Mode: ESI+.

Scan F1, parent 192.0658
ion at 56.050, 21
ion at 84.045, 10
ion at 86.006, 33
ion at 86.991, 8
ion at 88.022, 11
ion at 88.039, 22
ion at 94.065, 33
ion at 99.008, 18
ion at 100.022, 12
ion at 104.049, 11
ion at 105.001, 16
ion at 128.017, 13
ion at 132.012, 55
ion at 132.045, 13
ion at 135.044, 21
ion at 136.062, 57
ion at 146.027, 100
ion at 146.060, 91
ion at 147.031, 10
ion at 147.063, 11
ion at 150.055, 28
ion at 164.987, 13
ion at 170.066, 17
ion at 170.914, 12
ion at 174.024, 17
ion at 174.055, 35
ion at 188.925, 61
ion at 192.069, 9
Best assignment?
The ion is C10H10NO3+. Much of the strong signal is not assigned to this ion. RT = 0.6 min

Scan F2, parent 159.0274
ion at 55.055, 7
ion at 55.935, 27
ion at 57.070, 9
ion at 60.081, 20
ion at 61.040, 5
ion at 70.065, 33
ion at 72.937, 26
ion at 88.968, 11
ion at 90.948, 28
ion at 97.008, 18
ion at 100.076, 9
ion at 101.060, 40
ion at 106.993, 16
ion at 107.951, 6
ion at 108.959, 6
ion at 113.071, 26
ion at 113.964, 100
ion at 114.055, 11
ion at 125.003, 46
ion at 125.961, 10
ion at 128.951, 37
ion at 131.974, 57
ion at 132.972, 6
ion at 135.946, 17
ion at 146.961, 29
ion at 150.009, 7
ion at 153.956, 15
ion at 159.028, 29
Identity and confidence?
Likely inorganic or metal-containing ion. This scan alone may not settle the call. (p = 0.78). RT = 0.7 min

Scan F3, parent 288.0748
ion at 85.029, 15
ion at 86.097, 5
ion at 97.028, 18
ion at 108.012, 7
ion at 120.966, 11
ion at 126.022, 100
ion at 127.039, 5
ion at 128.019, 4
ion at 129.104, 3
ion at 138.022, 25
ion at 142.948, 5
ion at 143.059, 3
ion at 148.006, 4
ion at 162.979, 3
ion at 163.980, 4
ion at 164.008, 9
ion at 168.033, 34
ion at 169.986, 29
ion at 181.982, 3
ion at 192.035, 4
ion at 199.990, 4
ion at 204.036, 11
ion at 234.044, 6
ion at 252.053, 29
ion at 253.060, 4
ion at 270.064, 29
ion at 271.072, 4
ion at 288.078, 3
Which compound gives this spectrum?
Ion C8H18NO8S+, likely [M+H]+ of C8H17NO8S; structure open. This scan alone may not settle the call. (p = 0.91). RT = 0.7 min.
Ranked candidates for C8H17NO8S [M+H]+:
  O=C(CNCCS(=O)(=O)O)C(O)C(O)C(O)CO (21%)
  O=CC(NCCS(=O)(=O)O)C(O)C(O)C(O)CO (in silico) (11%)
  something else (68%)
Peaks:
  m/z 85.029 C4H5O2+
  m/z 86.097 C5H12N+
  m/z 97.028 C5H5O2+
  m/z 108.012 C2H6NO2S+
  m/z 126.022 C2H8NO3S+
  m/z 127.039 C6H7O3+
  m/z 138.022 C3H8NO3S+
  m/z 168.033 C4H10NO4S+
  m/z 234.044 C8H12NO5S+ (loss of 3 H2O)
  m/z 252.053 C8H14NO6S+ (loss of 2 H2O)
  m/z 270.064 C8H16NO7S+ (loss of H2O)
  m/z 288.078 precursor

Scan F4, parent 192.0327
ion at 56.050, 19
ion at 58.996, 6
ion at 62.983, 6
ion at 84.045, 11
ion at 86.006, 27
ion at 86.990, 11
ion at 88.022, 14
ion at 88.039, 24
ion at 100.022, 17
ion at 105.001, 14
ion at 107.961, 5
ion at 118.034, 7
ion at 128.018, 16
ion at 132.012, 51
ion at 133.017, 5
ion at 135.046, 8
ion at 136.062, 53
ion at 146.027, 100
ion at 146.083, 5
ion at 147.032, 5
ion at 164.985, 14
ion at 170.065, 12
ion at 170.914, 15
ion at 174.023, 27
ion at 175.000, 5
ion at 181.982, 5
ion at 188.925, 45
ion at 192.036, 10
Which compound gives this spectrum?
Tentatively 2-(carboxymethyl)-1,3-thiazolidine-4-carboxylic acid, O=C(O)CC1NC(C(=O)O)CS1 (C6H9NO4S, [M+H]+). (p = 0.56). RT = 0.7 min.
Ranked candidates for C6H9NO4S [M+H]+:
  2-(carboxymethyl)-1,3-thiazolidine-4-carboxylic acid, O=C(O)CC1NC(C(=O)O)CS1 (56%)
  something else (44%)
Peaks:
  m/z 56.050 C3H6N+
  m/z 58.996 C2H3S+
  m/z 84.045 C4H6NO+
  m/z 86.006 C3H4NS+
  m/z 86.990 C3H3OS+
  m/z 88.022 C3H6NS+
  m/z 88.039 C3H6NO2+
  m/z 100.022 C4H6NS+ (loss of C2H4O4)
  m/z 105.001 C3H5O2S+ (loss of C3H5NO2)
  m/z 132.012 C4H6NO2S+ (loss of C2H4O2)
  m/z 146.027 C5H8NO2S+ (loss of CH2O2)

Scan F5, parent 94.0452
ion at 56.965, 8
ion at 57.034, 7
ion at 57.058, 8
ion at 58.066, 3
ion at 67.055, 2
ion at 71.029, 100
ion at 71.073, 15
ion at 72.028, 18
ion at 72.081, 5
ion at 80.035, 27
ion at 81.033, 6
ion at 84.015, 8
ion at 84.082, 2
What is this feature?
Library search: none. No confident formula. RT = 0.7 min

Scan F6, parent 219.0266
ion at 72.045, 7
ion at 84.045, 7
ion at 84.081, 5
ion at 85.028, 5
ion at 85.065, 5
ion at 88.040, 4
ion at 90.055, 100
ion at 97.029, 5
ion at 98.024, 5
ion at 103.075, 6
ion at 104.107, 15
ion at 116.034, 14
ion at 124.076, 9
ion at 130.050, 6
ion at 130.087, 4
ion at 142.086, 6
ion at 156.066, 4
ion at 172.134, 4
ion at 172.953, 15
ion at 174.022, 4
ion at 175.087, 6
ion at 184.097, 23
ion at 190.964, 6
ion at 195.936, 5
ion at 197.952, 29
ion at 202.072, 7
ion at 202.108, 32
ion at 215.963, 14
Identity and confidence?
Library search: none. No confident formula. Low-mass fragments fit 130.050 C5H8NO3+, 116.034 C4H6NO3+, 98.024 C4H4NO2+, 90.055 C3H8NO2+, 85.028 C4H5O2+, 84.045 C4H6NO+, 72.045 C3H6NO+. RT = 0.7 min

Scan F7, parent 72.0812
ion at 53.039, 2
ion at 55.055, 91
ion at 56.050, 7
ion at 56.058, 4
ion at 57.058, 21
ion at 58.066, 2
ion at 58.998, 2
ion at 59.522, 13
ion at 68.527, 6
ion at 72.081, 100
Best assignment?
Tentative composition C4H10N+. Possibly formed in the source. (p = 0.87). RT = 0.7 min.
Peaks:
  m/z 55.055 C4H7+ (loss of NH3)
  m/z 56.050 C3H6N+ (loss of CH4)
  m/z 72.081 precursor

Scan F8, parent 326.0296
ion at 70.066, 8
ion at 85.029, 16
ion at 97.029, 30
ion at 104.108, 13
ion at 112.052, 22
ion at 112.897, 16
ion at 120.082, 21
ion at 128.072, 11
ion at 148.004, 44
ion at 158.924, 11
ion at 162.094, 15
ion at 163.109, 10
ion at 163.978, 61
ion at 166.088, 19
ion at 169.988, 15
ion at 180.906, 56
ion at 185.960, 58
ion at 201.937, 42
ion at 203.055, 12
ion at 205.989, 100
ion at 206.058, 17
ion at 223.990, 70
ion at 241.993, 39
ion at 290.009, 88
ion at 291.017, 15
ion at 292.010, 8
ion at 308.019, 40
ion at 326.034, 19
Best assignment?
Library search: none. No confident formula. Losses from the precursor: H2O to 308.019, 2 H2O to 290.009, C6H10O5 to 163.978. Low-mass fragments fit 128.072 C6H10NO2+, 104.108 C5H14NO+, 97.029 C5H5O2+, 85.029 C4H5O2+, 70.066 C4H8N+. RT = 0.8 min

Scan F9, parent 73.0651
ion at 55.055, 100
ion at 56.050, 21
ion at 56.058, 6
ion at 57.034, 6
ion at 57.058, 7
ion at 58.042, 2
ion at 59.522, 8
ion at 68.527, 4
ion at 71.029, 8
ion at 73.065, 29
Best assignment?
Ion C4H9O+, likely [M+H]+ of C4H8O; structure open. (p = 0.99). RT = 0.8 min.
Ranked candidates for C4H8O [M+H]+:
  2-methylpropanal, CC(C)C=O (39%)
  Butanone, CCC(C)=O (11%)
  something else (50%)
Peaks:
  m/z 55.055 C4H7+ (loss of H2O)
  m/z 57.034 C3H5O+ (loss of CH4)
  m/z 73.065 precursor

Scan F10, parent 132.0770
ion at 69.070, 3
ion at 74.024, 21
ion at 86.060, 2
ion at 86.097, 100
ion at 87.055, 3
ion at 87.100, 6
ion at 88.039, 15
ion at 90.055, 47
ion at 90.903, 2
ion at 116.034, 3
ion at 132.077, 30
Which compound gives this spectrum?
The ion is C4H10N3O2+. RT = 0.8 min

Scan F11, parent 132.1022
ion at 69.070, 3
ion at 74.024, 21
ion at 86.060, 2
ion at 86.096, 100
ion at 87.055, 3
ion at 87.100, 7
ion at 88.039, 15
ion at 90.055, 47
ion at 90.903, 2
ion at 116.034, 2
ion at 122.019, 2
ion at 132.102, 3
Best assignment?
Tentatively Leucine, CC(C)CC(N)C(=O)O or a related isomer (C6H13NO2, [M+H]+). Likely class: Carboxylic acids and derivatives. (p = 0.63). RT = 0.8 min.
Ranked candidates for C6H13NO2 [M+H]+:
  Leucine, CC(C)CC(N)C(=O)O (63%)
  Isoleucine, CCC(C)C(N)C(=O)O (5%)
  something else (32%)
Peaks:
  m/z 74.024 C2H4NO2+ (loss of C4H10)
  m/z 86.096 C5H12N+ (loss of CH2O2)
  m/z 88.039 C3H6NO2+ (loss of C3H8)
  m/z 90.055 C3H8NO2+ (loss of C3H6)
  m/z 132.102 precursor

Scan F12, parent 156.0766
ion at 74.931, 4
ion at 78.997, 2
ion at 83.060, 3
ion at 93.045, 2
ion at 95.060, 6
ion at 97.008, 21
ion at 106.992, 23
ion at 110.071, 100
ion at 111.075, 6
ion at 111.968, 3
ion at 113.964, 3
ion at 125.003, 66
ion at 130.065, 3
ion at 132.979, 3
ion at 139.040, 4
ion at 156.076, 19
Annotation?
Best structure, with high confidence: histidine, NC(Cc1c[nH]cn1)C(=O)O (C6H9N3O2, [M+H]+). RT = 0.9 min

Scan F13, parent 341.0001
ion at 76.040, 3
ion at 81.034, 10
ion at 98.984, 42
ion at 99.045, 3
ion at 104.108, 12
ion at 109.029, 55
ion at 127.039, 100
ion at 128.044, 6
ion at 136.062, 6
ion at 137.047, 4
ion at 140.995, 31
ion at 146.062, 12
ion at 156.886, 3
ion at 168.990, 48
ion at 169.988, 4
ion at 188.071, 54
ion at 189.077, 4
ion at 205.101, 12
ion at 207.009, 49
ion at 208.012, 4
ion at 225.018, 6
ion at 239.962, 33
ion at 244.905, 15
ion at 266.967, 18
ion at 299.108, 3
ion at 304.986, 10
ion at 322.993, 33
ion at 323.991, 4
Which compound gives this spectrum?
Ion C6H15O12P2+, likely [M+H]+ of C6H14O12P2; structure open. (p = 0.98). RT = 0.9 min.
Ranked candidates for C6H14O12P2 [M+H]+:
  1,6-di-O-phosphono-fructose, O=C(COP(=O)(O)O)C(O)C(O)C(O)COP(=O)(O)O (27%)
  O=C(C(CO)OP(=O)(O)O)C(O)C(O)COP(=O)(O)O (14%)
  Fosfructose, O=P(O)(O)OCC1OC(O)(COP(=O)(O)O)C(O)C1O (13%)
  O=C(CO)C(OP(=O)(O)O)C(O)C(O)COP(=O)(O)O (10%)
  O=CC(O)(COP(=O)(O)O)C(O)C(O)COP(=O)(O)O (9%)
  something else (27%)
Peaks:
  m/z 81.034 C5H5O+
  m/z 98.984 H4O4P+
  m/z 109.029 C6H5O2+
  m/z 127.039 C6H7O3+
  m/z 140.995 C2H6O5P+
  m/z 168.990 C3H6O6P+
  m/z 266.967 C3H9O10P2+ (loss of C3H6O2)
  m/z 322.993 C6H13O11P2+ (loss of H2O)

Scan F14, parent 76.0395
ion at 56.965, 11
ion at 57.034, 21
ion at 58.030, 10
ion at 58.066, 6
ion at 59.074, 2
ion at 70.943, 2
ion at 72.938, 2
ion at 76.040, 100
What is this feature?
The ion is C2H6NO2+. RT = 0.9 min

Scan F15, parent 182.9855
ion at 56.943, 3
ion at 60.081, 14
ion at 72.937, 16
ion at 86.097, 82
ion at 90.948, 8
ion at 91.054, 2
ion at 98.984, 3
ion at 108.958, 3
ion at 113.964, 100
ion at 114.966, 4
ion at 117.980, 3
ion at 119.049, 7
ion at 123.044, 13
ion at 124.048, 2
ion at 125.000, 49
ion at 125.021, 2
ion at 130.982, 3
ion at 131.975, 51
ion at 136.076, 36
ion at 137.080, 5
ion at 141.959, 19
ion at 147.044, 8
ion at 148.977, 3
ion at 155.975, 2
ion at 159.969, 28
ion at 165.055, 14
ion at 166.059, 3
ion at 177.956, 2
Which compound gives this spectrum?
Reads as iron adduct ion (FeC5H7N2O2+). (p = 0.93). RT = 0.9 min

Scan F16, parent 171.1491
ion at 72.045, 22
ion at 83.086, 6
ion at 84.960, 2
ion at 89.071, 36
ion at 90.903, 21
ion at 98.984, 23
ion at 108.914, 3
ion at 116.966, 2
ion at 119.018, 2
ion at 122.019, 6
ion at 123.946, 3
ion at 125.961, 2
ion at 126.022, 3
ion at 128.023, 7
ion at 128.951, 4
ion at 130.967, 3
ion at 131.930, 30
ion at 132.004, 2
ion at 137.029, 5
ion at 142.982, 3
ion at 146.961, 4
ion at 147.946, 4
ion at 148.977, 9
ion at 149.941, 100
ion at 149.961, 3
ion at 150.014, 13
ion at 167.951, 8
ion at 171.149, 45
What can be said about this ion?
Tentative composition C9H19N2O+. Much of the strong signal is not assigned to this ion. RT = 0.9 min

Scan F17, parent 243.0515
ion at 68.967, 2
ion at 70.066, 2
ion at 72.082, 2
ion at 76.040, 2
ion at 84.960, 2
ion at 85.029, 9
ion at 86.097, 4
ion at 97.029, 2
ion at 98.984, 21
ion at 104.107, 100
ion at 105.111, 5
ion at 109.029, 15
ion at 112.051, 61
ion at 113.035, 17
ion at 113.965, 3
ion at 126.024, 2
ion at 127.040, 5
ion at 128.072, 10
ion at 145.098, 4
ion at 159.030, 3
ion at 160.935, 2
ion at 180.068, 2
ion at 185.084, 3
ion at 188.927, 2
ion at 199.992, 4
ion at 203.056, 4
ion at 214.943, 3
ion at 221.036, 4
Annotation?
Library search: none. No confident formula. Low-mass fragments fit 85.029 C4H5O2+. RT = 0.9 min

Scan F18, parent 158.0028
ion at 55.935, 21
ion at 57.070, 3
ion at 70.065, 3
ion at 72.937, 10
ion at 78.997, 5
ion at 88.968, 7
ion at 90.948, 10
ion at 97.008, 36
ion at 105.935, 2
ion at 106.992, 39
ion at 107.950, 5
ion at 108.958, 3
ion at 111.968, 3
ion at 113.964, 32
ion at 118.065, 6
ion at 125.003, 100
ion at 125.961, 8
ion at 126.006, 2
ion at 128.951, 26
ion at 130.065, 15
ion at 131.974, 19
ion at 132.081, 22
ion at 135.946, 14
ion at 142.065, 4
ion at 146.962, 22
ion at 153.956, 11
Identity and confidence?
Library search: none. No confident formula. RT = 1.0 min

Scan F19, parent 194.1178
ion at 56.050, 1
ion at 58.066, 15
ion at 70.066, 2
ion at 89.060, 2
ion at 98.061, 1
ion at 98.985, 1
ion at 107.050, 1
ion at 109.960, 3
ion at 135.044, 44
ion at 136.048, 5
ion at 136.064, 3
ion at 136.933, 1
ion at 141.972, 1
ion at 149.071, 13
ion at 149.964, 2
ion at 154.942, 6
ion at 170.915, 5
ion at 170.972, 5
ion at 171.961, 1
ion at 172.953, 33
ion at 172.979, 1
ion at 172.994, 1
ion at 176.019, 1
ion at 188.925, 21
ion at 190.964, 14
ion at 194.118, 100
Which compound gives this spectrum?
The ion is C11H16NO2+. This scan alone may not settle the call. RT = 1.0 min

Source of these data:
Source: Mus musculus
MS platform: Q-Exactive
Preparation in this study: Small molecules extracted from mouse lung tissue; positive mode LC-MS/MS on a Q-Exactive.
Genotype: LDLR knockout
Method: positive mode LC-MS/MS, Q-Exactive
Medium: high-fat diet
Material: lung tissue
Title: Mouse Lung Tissue Extract
